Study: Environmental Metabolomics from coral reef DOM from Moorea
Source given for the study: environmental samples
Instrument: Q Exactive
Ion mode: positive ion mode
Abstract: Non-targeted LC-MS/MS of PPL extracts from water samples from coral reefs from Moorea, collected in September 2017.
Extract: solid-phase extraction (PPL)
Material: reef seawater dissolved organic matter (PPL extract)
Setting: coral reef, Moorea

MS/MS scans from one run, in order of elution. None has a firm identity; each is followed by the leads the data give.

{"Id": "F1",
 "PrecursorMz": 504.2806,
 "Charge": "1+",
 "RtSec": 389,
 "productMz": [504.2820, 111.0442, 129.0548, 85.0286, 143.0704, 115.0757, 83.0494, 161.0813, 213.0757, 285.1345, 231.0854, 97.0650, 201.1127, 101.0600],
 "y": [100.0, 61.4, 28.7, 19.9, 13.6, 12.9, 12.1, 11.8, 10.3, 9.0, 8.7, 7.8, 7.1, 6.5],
 "assignment": ["C24H42NO10+ (precursor)", "C6H7O2+", "C6H9O3+", "C4H5O2+", "C7H11O3+", "C6H11O2+", "C5H7O+", "C7H13O4+", "C10H13O5+", "C14H21O6+", "", "C6H9O+", "C10H17O4+", "C5H9O2+"]}
Assignment: Ion formula probably C24H42NO10+.

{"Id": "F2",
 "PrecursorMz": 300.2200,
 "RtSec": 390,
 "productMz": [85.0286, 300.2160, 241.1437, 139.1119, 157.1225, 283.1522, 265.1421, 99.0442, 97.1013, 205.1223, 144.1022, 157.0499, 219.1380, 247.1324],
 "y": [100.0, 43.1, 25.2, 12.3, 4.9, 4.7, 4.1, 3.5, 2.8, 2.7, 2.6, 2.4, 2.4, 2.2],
 "assignment": ["C4H5O2+", "C16H30NO4+ (precursor)", "C13H21O4+", "C9H15O+", "C9H17O2+", "", "", "", "", "", "", "", "", ""]}
Assignment: Ion formula probably C16H30NO4+.

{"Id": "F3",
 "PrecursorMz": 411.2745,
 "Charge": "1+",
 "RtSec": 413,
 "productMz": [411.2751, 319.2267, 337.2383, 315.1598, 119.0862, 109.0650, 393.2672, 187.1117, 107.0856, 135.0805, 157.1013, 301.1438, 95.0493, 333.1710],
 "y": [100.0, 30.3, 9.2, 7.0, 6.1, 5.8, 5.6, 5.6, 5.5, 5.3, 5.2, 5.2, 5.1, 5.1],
 "assignment": ["C23H39O6+ (precursor)", "C20H31O3+", "C20H33O4+", "", "C9H11+", "C7H9O+", "", "C13H15O+", "C8H11+", "C9H11O+", "C12H13+", "", "C6H7O+", ""]}
Assignment: Likely formula C23H38O6 ([M+H]+, ion C23H39O6+).

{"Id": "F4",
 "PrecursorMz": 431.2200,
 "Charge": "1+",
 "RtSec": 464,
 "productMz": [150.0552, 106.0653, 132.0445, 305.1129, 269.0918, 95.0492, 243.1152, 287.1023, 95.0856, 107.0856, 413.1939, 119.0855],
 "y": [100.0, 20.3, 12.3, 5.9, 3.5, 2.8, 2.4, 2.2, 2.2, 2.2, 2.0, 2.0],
 "assignment": ["C8H8NO2+", "C7H8N+", "C8H6NO+", "C15H17N2O5+", "", "", "", "", "", "", "", ""]}
Assignment: Likely formula C23H30N2O6 ([M+H]+, ion C23H31N2O6+). Likely class: Benzene and substituted derivatives.
Ranked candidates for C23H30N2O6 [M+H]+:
O=C(Nc1ccc(Cc2ccc(NC(=O)OCCCCO)cc2)cc1)OCCCCO, p=0.11
CC(C)(CO)OC(=O)Nc1ccc(Cc2ccc(NC(=O)OC(C)(C)CO)cc2)cc1 (in silico), p=0.03
something else, p=0.86

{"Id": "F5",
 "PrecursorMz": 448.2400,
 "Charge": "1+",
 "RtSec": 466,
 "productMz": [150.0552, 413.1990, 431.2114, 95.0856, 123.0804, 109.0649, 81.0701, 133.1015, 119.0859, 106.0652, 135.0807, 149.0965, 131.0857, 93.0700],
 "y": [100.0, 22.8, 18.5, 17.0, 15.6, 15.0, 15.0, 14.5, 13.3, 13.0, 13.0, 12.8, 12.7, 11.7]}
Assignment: Fragments with one fitting formula: 149.0965 C10H13O+, 135.0807 C9H11O+, 133.1015 C10H13+, 131.0857 C10H11+, 123.0804 C8H11O+, 119.0859 C9H11+, 109.0649 C7H9O+, 106.0652 C7H8N+, 95.0856 C7H11+, 93.0700 C7H9+, 81.0701 C6H9+. No confident formula. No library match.

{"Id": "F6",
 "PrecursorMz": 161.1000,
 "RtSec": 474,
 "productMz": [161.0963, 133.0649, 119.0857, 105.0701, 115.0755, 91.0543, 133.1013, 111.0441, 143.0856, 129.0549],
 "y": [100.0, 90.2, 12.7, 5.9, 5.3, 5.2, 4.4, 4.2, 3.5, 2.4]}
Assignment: No confident formula. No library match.

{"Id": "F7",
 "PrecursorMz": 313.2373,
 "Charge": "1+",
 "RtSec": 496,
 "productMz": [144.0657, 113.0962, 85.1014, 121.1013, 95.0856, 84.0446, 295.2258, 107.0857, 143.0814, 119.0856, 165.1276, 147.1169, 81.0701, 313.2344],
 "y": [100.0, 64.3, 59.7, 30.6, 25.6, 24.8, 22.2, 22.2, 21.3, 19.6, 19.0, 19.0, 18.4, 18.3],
 "assignment": ["", "C7H13O+", "C6H13+", "C9H13+", "C7H11+", "", "", "C8H11+", "", "C9H11+", "C11H17O+", "C11H15+", "C6H9+", "C18H33O4+ (precursor)"]}
Assignment: Ion formula probably C18H33O4+.

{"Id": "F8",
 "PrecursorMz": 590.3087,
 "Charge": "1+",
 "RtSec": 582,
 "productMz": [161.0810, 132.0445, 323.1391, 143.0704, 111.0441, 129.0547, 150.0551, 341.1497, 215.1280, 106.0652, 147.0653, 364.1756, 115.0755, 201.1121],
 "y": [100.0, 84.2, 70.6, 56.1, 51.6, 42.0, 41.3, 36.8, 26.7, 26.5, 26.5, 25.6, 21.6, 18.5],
 "assignment": ["C7H13O4+", "C8H6NO+", "C19H19N2O3+", "C7H11O3+", "C6H7O2+", "C6H9O3+", "C8H8NO2+", "C19H21N2O4+", "C11H19O4+", "C7H8N+", "C6H11O4+", "C19H26NO6+", "C6H11O2+", "C10H17O4+"]}
Assignment: Likely formula C30H40N2O9 ([M+NH4]+, ion C30H44N3O9+).

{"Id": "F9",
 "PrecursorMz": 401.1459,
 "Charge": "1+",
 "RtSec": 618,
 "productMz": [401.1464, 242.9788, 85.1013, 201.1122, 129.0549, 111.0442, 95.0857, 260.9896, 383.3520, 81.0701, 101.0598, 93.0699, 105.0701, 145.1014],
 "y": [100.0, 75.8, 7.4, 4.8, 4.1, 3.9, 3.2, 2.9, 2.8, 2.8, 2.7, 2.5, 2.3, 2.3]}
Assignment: Fragments with one fitting formula: 129.0549 C6H9O3+, 111.0442 C6H7O2+, 85.1013 C6H13+. No confident formula. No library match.

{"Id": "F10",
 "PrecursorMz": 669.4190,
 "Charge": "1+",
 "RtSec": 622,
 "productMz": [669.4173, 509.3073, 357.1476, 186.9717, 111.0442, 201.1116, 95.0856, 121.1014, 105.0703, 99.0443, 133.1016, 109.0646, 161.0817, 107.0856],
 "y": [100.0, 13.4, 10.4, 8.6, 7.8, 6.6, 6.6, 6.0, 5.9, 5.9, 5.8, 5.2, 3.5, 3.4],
 "assignment": ["C34H62NaO11+ (precursor)", "", "", "C2H3O10+", "C6H7O2+", "C10H17O4+", "C7H11+", "C9H13+", "C8H9+", "C5H7O2+", "C10H13+", "C7H9O+", "C7H13O4+", "C8H11+"]}
Assignment: Likely formula C34H62O11 ([M+Na]+, ion C34H62NaO11+). Another ion of the same compound would help confirm this.

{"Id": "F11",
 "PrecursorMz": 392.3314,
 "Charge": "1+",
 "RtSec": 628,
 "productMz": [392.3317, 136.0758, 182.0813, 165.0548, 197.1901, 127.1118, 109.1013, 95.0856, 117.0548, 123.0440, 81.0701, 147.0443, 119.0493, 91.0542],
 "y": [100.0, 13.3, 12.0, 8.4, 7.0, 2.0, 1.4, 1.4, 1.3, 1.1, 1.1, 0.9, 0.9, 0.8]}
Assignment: Fragments with one fitting formula: 136.0758 C8H10NO+, 127.1118 C8H15O+, 123.0440 C7H7O2+, 117.0548 C5H9O3+, 109.1013 C8H13+, 95.0856 C7H11+, 91.0542 C7H7+, 81.0701 C6H9+. Commonly read as 136.0758 (tyrosine immonium), though other structures fit. No confident formula. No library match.

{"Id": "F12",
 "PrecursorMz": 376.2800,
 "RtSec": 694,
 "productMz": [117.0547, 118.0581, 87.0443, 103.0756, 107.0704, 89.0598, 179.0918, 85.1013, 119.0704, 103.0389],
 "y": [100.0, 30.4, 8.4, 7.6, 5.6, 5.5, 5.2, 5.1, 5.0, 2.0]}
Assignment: Fragments with one fitting formula: 119.0704 C5H11O3+, 117.0547 C5H9O3+, 107.0704 C4H11O3+, 103.0756 C5H11O2+, 89.0598 C4H9O2+, 87.0443 C4H7O2+, 85.1013 C6H13+. No confident formula. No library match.

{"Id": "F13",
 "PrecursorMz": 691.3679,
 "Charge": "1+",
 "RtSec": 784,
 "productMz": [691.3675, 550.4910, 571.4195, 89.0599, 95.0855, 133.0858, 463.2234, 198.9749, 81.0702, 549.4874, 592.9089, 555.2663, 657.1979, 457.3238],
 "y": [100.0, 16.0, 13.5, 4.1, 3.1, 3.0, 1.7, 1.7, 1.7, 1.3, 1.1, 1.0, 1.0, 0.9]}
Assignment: Fragments with one fitting formula: 133.0858 C6H13O3+, 95.0855 C7H11+, 89.0599 C4H9O2+, 81.0702 C6H9+. Commonly read as 133.0858 (polyethylene glycol unit), 89.0599 (polyethylene glycol unit), though other structures fit. No confident formula. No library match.
